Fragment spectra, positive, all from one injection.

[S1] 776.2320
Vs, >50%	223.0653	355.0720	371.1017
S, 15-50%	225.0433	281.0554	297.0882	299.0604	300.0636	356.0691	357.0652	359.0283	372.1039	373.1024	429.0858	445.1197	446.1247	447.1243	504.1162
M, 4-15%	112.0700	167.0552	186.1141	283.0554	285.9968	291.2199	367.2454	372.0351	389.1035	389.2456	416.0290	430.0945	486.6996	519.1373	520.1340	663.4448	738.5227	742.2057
Likely siloxane background ion. This scan alone may not settle the call. (p = 0.93). Retention time: 385 s.

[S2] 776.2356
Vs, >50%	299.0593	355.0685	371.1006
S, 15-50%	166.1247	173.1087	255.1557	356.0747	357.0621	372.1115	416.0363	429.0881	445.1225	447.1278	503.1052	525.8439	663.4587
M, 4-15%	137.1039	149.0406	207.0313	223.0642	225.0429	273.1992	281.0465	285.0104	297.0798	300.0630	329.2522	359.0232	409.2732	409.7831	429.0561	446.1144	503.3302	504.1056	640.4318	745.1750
Likely siloxane background ion. This scan alone may not settle the call. (p = 0.93). Retention time: 386 s.

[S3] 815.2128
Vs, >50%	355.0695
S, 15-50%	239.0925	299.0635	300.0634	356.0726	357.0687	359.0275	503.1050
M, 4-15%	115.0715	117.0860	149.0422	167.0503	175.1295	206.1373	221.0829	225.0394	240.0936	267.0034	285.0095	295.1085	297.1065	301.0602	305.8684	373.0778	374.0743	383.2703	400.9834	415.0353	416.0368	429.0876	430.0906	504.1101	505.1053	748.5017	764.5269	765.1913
Likely siloxane background ion. (p = 0.95). Retention time: 409 s.

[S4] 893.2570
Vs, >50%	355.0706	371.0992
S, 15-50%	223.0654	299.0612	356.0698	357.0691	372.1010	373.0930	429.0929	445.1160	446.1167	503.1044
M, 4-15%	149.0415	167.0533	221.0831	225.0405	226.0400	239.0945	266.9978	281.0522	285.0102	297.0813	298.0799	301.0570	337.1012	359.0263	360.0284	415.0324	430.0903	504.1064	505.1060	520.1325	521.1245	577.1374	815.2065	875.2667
Likely siloxane background ion. This scan alone may not settle the call. (p = 0.93). Retention time: 409 s.

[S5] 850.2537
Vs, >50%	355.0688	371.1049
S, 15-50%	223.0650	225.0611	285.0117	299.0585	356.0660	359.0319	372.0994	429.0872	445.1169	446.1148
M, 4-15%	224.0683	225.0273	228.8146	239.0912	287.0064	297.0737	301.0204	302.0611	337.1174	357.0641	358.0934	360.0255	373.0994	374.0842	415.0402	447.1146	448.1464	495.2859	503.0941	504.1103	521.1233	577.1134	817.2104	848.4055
Likely siloxane background ion. This scan alone may not settle the call. (p = 0.93). Retention time: 409 s.

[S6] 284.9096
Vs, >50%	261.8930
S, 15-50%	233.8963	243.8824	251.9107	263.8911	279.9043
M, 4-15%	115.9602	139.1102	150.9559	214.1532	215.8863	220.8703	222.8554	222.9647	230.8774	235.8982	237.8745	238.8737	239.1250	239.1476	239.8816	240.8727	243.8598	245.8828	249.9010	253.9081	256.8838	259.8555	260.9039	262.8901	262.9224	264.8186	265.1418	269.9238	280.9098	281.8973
Likely inorganic or metal-containing ion. This scan alone may not settle the call. (p = 0.73). Retention time: 412 s.

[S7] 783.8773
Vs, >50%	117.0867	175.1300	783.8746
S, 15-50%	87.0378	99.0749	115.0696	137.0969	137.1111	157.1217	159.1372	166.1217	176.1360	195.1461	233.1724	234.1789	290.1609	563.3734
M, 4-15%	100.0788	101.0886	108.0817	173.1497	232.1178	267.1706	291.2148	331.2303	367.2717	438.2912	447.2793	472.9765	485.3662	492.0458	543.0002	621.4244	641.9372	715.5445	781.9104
No confident match or formula. Retention time: 429 s.

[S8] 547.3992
Vs, >50%	305.1383 [C17H21O5+]
S, 15-50%	113.1276	193.0116 [C9H5O5+]	306.1398	323.1485 [C17H23O6+]
M, 4-15%	165.0170 [C8H5O4+]	211.0212 [C9H7O6+]	324.1538	435.2721 [C25H39O6+ (C8H16 lost)]
W, <4%	189.1706	207.1019	214.9872	277.1474	303.7356	305.0230	305.3572	313.0619	325.1776	341.0800	347.1925	507.0882	523.9232	524.8914	526.9938	535.9072	536.9174	545.3636
C33H55O6+; most likely C33H54O6 as [M+H]+. No structure assigned. (p = 0.94). Retention time: 430 s.
Structure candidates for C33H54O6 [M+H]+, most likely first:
Tris(2-ethylhexyl)trimellitate, CCCCC(CC)COC(=O)c1ccc(C(=O)OCC(CC)CCCC)c(C(=O)OCC(CC)CCCC)c1: 0.30
trioctyl benzene-1,2,4-tricarboxylate, CCCCCCCCOC(=O)c1ccc(C(=O)OCCCCCCCC)c(C(=O)OCCCCCCCC)c1: 0.14
tris(6-methylheptyl) benzene-1,2,4-tricarboxylate, CC(C)CCCCCOC(=O)c1ccc(C(=O)OCCCCCC(C)C)c(C(=O)OCCCCCC(C)C)c1: 0.09
trioctan-2-yl benzene-1,2,4-tricarboxylate, CCCCCCC(C)OC(=O)c1ccc(C(=O)OC(C)CCCCCC)c(C(=O)OC(C)CCCCCC)c1: 0.04
something else: 0.43

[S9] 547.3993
Vs, >50%	305.1377 [C17H21O5+]
S, 15-50%	193.0089	306.1426	323.1517
M, 4-15%	113.1264	324.1525
W, <4%	114.1397	124.0814	131.0634	165.0160	193.0531	235.9033	247.2416	259.1640	301.0290	306.1830	309.2045	337.0987	426.7766	461.0367	464.8521	507.9932
C33H55O6+; most likely C33H54O6 as [M+H]+. No structure assigned. This scan alone may not settle the call. (p = 0.87). Retention time: 431 s.
Structure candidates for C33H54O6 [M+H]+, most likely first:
Tris(2-ethylhexyl)trimellitate, CCCCC(CC)COC(=O)c1ccc(C(=O)OCC(CC)CCCC)c(C(=O)OCC(CC)CCCC)c1: 0.33
trioctyl benzene-1,2,4-tricarboxylate, CCCCCCCCOC(=O)c1ccc(C(=O)OCCCCCCCC)c(C(=O)OCCCCCCCC)c1: 0.15
tris(2-methylheptyl) benzene-1,2,4-tricarboxylate, CCCCCC(C)COC(=O)c1ccc(C(=O)OCC(C)CCCCC)c(C(=O)OCC(C)CCCCC)c1: 0.15
something else: 0.37

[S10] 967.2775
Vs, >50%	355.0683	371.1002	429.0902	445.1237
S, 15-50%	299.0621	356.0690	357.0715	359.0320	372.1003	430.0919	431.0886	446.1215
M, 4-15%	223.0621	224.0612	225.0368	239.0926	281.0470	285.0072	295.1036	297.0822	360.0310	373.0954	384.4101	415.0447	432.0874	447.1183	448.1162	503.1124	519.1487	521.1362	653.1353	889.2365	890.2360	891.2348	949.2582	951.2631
Likely siloxane background ion. (p = 0.95). Retention time: 438 s.

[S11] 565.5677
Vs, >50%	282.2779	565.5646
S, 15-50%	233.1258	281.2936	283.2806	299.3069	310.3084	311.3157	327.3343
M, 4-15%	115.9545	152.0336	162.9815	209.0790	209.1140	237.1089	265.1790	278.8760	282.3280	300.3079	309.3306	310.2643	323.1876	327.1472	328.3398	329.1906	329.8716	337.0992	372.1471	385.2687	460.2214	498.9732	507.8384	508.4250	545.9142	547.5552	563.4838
Tentative composition C36H73N2O2+. Retention time: 438 s.

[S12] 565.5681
Vs, >50%	565.5686 [precursor]
S, 15-50%	282.2802 [C18H36NO+]	299.3068 [C18H39N2O+]	310.3089 [C20H40NO+]
M, 4-15%	281.2950 [C18H37N2+]	282.2484	283.2801	309.3299	311.3147	327.3367 [C20H43N2O+]
W, <4%	81.0590	111.0391	149.0540	163.0575	183.0580	211.1904	233.9053	249.1555	254.9059	262.8333	271.1138	285.0287	300.3160	301.1422	312.3198	328.3280	331.1443	356.8748	381.8300	475.2179	508.0161	518.4673	524.4038	545.0399	547.5564	563.6489
[M+H]+ of C36H72N2O2; probably N-[2-(hexadecanoylamino)ethyl]octadecanamide, CCCCCCCCCCCCCCCCCC(=O)NCCNC(=O)CCCCCCCCCCCCCCC or a near isomer. (p = 0.71). Retention time: 439 s.
Structure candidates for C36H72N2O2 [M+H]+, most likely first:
N-[2-(hexadecanoylamino)ethyl]octadecanamide, CCCCCCCCCCCCCCCCCC(=O)NCCNC(=O)CCCCCCCCCCCCCCC: 0.71
something else: 0.29

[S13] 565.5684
Vs, >50%	282.2780 [C18H36NO+]	310.3109 [C20H40NO+]	565.5671 [precursor]
M, 4-15%	281.2965 [C18H37N2+]	283.2815	299.3064 [C18H39N2O+]	309.3235 [C20H41N2+]	311.3134	327.3342 [C20H43N2O+]
W, <4%	95.0813	195.1092	209.1246	221.1124	237.1106	247.0091	265.1785	279.9841	284.2862	292.1152	300.3108	310.2547	312.3182	312.7040	328.3439	330.8351	345.9176	355.7940	444.9231	478.7059	483.7905	540.6830	547.5528 [C36H71N2O+ (H2O lost)]	553.5304	558.9385	562.5507	563.4735
[M+H]+ of C36H72N2O2; probably N-[2-(hexadecanoylamino)ethyl]octadecanamide, CCCCCCCCCCCCCCCCCC(=O)NCCNC(=O)CCCCCCCCCCCCCCC or a near isomer. (p = 0.71). Retention time: 440 s.
Structure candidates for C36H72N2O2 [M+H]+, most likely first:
N-[2-(hexadecanoylamino)ethyl]octadecanamide, CCCCCCCCCCCCCCCCCC(=O)NCCNC(=O)CCCCCCCCCCCCCCC: 0.71
something else: 0.29

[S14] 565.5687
Vs, >50%	565.5682 [precursor]
S, 15-50%	281.2968 [C18H37N2+]	282.2786 [C18H36NO+]	283.2823	310.3110 [C20H40NO+]
M, 4-15%	299.3081	309.3250 [C20H41N2+]	311.3166	327.3368 [C20H43N2O+]
W, <4%	156.9418	174.0414	183.0176	191.0633	209.0451	210.1158	211.0991	213.1114	237.0993	267.1005	300.3070	311.2864	312.3170	320.8686	328.3438	337.1071	392.9834	407.2087	418.1731	433.3007	489.1347	507.4084	507.5144	559.0641	560.4086	563.5103	563.6597
[M+H]+ of C36H72N2O2; probably N-[2-(hexadecanoylamino)ethyl]octadecanamide, CCCCCCCCCCCCCCCCCC(=O)NCCNC(=O)CCCCCCCCCCCCCCC or a near isomer. (p = 0.72). Retention time: 441 s.
Structure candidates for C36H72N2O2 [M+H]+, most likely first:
N-[2-(hexadecanoylamino)ethyl]octadecanamide, CCCCCCCCCCCCCCCCCC(=O)NCCNC(=O)CCCCCCCCCCCCCCC: 0.72
something else: 0.28

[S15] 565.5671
Vs, >50%	282.2777 [C18H36NO+]	310.3093 [C20H40NO+]	565.5679 [precursor]
S, 15-50%	237.1093	281.2947 [C18H37N2+]	311.3135
M, 4-15%	209.1131	283.2801	293.1748	299.3045 [C18H39N2O+]	309.3246 [C20H41N2+]	327.3377 [C20H43N2O+]	328.3394	507.4064	563.4668
W, <4%	139.0313	181.0499	191.1063	210.1201	238.0888	238.1097	239.1146	247.0513	251.8821	282.3245	294.1756	297.1848	300.3018	301.0410	312.3221	329.3459	337.1081	494.9985	508.4074	538.8484	563.4247
Tentatively N-[2-(hexadecanoylamino)ethyl]octadecanamide, CCCCCCCCCCCCCCCCCC(=O)NCCNC(=O)CCCCCCCCCCCCCCC or a related isomer (C36H72N2O2, [M+H]+). This scan alone may not settle the call. (p = 0.69). Retention time: 444 s.
Structure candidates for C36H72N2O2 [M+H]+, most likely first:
N-[2-(hexadecanoylamino)ethyl]octadecanamide, CCCCCCCCCCCCCCCCCC(=O)NCCNC(=O)CCCCCCCCCCCCCCC: 0.69
something else: 0.31

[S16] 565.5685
Vs, >50%	282.2779 [C18H36NO+]	310.3112 [C20H40NO+]	565.5637 [precursor]
S, 15-50%	209.1155	281.2943 [C18H37N2+]	283.2820	299.3051 [C18H39N2O+]	311.3157	327.3368 [C20H43N2O+]	563.4653
M, 4-15%	181.0510	181.1197 [C11H17O2+]	191.1090	237.1127	238.1153	293.1735	300.3082	309.3280 [C20H41N2+]	489.3983	507.4104	547.5591 [C36H71N2O+ (H2O lost)]
W, <4%	139.0738	173.0819	188.9036	199.1291	210.1153	217.1022	251.1229	256.1243	282.2137	284.2991	323.1464	337.1031	394.9888	501.9719	563.3925
Tentatively N-[2-(hexadecanoylamino)ethyl]octadecanamide, CCCCCCCCCCCCCCCCCC(=O)NCCNC(=O)CCCCCCCCCCCCCCC or a related isomer (C36H72N2O2, [M+H]+). This scan alone may not settle the call. (p = 0.69). Retention time: 445 s.
Structure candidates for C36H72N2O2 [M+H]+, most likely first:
N-[2-(hexadecanoylamino)ethyl]octadecanamide, CCCCCCCCCCCCCCCCCC(=O)NCCNC(=O)CCCCCCCCCCCCCCC: 0.69
something else: 0.31

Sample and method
Mass spectrometer: maXis
Run type: blank
Data set: DrugMetabolism
Tags: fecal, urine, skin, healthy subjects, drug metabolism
